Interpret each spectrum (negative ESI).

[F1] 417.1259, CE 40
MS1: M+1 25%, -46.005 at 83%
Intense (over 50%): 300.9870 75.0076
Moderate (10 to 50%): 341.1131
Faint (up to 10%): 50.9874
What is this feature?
Tentative composition C14H25O14-. This scan alone may not settle the call. Much of the strong signal is not assigned to this ion. RT 1.7 min.

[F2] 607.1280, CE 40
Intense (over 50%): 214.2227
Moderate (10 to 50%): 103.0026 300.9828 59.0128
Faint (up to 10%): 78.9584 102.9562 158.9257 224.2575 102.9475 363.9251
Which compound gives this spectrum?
Not annotated. The spectrum may be mixed. RT 1.7 min.

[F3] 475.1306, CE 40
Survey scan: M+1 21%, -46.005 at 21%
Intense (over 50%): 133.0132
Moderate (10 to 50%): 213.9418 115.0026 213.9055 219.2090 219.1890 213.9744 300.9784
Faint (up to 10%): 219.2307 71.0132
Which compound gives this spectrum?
Tentative composition C16H27O16-. This ion alone may not settle the call. Estimated probability 0.71. RT 1.7 min.
Peak formulas, by exact mass: m/z 71.0132 C3H3O2- | m/z 115.0026 C4H3O4- | m/z 133.0132 C4H5O5-

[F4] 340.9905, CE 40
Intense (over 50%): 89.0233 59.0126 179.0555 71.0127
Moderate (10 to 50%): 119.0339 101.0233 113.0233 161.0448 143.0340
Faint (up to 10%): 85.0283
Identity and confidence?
Unassigned. The spectrum may be mixed. RT 1.6 min.

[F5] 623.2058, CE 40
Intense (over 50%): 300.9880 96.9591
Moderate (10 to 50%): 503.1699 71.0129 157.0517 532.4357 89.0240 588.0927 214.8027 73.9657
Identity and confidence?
Unknown. The spectrum may be mixed. RT 1.7 min.

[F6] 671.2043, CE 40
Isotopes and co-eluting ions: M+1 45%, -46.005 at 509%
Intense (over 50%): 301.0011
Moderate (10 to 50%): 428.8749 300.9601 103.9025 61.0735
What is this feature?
The ion is C26H39O20-. This ion alone may not settle the call. RT 1.6 min.

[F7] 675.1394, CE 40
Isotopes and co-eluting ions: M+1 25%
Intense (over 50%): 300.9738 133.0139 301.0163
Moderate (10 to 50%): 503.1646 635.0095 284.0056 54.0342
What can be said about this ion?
Tentative formulas, best first: C21H32N4O19P-, score 0.18. RT 1.6 min.

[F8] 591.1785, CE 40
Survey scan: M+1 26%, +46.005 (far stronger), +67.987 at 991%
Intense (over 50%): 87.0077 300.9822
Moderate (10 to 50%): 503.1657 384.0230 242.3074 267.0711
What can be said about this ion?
Tentative composition C21H35O19-. This scan alone may not settle the call. Estimated probability 0.82. RT 1.7 min.
Peak formulas, by exact mass: m/z 87.0077 C3H3O3- | m/z 267.0711 C9H15O9-

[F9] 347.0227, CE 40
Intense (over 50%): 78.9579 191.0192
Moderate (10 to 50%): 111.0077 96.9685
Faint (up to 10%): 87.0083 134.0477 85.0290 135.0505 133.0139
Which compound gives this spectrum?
Probably not a sample metabolite as such: magnesium adduct ion, MgC8H16O11Cl-. Estimated probability 0.50. The spectrum may be mixed. RT 1.7 min.

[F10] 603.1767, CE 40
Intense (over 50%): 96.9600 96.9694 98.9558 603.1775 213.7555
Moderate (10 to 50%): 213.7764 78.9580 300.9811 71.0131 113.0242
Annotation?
Tentative formulas, best first: C26H37O12P2-, score 0.43. The spectrum may be mixed. RT 1.6 min.

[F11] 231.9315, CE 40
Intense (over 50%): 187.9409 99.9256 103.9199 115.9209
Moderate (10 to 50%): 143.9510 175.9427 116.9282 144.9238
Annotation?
Reads as inorganic or metal-containing ion. Estimated probability 0.80. RT 1.7 min.

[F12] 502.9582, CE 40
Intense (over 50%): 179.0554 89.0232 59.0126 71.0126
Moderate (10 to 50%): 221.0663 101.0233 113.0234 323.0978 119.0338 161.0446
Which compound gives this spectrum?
Not annotated. The spectrum may be mixed. RT 1.6 min.

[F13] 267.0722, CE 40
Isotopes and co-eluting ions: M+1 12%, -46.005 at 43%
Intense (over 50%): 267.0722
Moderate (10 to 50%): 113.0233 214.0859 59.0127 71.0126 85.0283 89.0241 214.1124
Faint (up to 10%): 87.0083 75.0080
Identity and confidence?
Losses from the precursor: C6H12O6 to 87.0083. RT 1.7 min.

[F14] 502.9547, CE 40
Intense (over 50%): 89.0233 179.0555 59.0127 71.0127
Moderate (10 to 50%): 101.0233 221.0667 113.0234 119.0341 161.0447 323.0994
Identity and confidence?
No confident match or formula. The spectrum may be mixed. RT 1.6 min.

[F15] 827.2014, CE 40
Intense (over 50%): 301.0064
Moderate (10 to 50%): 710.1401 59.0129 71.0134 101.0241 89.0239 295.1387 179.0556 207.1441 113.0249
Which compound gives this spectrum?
No annotation. The spectrum may be mixed. RT 1.7 min.

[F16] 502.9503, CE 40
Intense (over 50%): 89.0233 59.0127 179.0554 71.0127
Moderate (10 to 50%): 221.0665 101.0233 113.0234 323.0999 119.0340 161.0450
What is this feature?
Tentative formulas, best first: C10H9N4O16P2-, score 0.15. The spectrum may be mixed. RT 1.6 min.

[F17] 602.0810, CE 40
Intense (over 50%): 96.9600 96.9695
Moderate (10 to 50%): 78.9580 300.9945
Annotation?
Reads as inorganic or metal-containing ion. Estimated probability 0.80. The spectrum may be mixed. RT 1.7 min.

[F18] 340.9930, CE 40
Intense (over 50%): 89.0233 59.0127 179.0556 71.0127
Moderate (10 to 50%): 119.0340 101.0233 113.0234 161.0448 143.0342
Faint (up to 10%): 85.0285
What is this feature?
No annotation. The spectrum may be mixed. RT 1.7 min.

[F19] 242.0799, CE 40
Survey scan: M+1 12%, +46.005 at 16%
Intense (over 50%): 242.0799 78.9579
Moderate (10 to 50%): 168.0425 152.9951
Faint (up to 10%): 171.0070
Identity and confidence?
Tentative formulas, best first: C7H17NO6P-, score 0.90. Top candidate: [M-H]- of C7H18NO6P. Assuming C7H17NO6P-: main product ions: 168.0425 C4H11NO4P-, 152.9951 C3H6O5P-, 78.9579 O3P-. RT 1.6 min.

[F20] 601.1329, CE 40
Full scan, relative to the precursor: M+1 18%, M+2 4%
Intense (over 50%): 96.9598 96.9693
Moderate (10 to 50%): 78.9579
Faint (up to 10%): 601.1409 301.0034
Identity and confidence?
Reads as inorganic or metal-containing ion. Estimated probability 0.80. RT 1.7 min.

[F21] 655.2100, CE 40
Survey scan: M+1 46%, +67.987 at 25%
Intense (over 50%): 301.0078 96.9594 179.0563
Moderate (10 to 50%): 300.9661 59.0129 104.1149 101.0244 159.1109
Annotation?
Tentative composition C26H39O19-. This scan alone may not settle the call. RT 1.6 min.

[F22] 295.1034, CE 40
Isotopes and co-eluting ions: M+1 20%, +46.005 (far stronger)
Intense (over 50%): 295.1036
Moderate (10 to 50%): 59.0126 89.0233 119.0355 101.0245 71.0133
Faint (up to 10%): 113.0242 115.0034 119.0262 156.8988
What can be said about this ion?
Not annotated. RT 1.6 min.

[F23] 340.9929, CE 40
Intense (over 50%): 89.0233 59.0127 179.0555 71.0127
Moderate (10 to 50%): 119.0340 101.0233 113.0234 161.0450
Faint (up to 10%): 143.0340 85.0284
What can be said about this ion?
No annotation. RT 1.6 min.

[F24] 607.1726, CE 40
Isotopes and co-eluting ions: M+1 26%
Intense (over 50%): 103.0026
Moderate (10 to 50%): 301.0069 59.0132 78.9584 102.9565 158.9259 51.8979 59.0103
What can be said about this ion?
No annotation. RT 1.6 min.

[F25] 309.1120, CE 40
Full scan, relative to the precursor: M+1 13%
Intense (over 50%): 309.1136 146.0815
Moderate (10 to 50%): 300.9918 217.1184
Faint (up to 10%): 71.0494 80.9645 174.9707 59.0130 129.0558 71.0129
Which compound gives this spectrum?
Tentative formulas, best first: C11H21N2O6S-, score 0.30. RT 1.7 min.

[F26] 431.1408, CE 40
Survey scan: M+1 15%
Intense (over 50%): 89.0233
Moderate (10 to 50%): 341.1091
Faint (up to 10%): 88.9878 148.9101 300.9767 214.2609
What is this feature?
Tentative composition C15H27O14-. This ion alone may not settle the call. Estimated probability 0.68. RT 1.7 min.
Peak formulas, by exact mass: m/z 88.9878 C2HO4- | m/z 89.0233 C3H5O3-

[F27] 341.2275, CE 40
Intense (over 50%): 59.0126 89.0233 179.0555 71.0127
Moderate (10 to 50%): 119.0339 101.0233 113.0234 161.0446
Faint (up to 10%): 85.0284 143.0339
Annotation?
Unassigned. The spectrum may be mixed. RT 1.7 min.

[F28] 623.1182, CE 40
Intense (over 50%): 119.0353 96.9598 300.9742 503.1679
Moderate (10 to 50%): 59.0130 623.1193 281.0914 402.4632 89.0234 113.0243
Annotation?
Not annotated. The spectrum may be mixed. RT 1.7 min.

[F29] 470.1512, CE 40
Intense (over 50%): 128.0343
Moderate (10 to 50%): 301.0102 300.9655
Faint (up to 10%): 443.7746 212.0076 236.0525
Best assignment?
Tentative composition C17H28NO14-. Estimated probability 0.66. RT 1.6 min.
Peak formulas, by exact mass: m/z 128.0343 C5H6NO3- | m/z 300.9655 C6H5O14- (loss of C11H23N)
Ranked candidates for C17H29NO14 [M-H]-: NC(CCC(=O)OCC1OC(OC2(CO)OC(CO)C(O)C2O)C(O)C(O)C1O)C(=O)O (7%) | Glycan 6-Sialylgalactose, CC(=O)NC1C(O)CC(OCC2OC(O)C(O)C(O)C2O)(C(=O)O)OC1C(O)C(O)CO (6%) | NC(CCC(=O)OCC1OC(OC2C(CO)OC(O)C(O)C2O)C(O)C(O)C1O)C(=O)O (6%) | NC(CCC(=O)OCC1(OC2OC(CO)C(O)C(O)C2O)OC(CO)C(O)C1O)C(=O)O (4%) | NC(CCC(=O)OC1C(OC2C(CO)OC(O)C(O)C2O)OC(CO)C(O)C1O)C(=O)O (3%) | none of these (74%)

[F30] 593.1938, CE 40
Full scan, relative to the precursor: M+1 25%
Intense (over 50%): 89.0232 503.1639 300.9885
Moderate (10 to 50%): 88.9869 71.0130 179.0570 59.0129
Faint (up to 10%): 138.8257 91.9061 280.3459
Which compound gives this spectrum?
Tentative composition C21H37O19-. Estimated probability 0.77. RT 1.7 min.
Peak formulas, by exact mass: m/z 59.0129 C2H3O2- | m/z 71.0130 C3H3O2- | m/z 88.9869 C2HO4- | m/z 89.0232 C3H5O3- | m/z 300.9885 C3H9O16-

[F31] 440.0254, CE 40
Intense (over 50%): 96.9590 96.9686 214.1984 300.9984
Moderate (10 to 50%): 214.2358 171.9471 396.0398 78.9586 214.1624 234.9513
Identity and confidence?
Reads as inorganic or metal-containing ion. This scan alone may not settle the call. Estimated probability 0.78. RT 1.7 min.

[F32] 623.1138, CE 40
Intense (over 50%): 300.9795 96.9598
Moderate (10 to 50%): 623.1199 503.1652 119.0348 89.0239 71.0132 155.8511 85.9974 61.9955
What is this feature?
No confident match or formula. The spectrum may be mixed. RT 1.7 min.

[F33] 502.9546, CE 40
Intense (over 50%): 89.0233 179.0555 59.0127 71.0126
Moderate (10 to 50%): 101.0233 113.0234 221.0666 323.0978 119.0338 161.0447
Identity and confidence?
Unknown. The spectrum may be mixed. RT 1.6 min.

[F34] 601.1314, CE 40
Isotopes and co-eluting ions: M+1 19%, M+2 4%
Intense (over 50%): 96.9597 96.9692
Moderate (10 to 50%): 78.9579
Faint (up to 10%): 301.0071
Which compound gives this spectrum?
Reads as inorganic or metal-containing ion. Estimated probability 0.80. RT 1.7 min.

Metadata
Organism or sample type: Triticum aestivum
Acquired on: Thermo Q Exactive HF-X Orbitrap
Study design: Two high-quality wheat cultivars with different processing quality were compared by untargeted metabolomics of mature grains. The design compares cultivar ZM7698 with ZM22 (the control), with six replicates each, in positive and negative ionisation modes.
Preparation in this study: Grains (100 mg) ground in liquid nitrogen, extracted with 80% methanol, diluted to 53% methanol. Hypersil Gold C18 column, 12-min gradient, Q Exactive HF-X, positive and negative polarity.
Sample: method: negative polarity, C18; material: grain; strain: Zhengmai 7698; extract: 80% methanol
Data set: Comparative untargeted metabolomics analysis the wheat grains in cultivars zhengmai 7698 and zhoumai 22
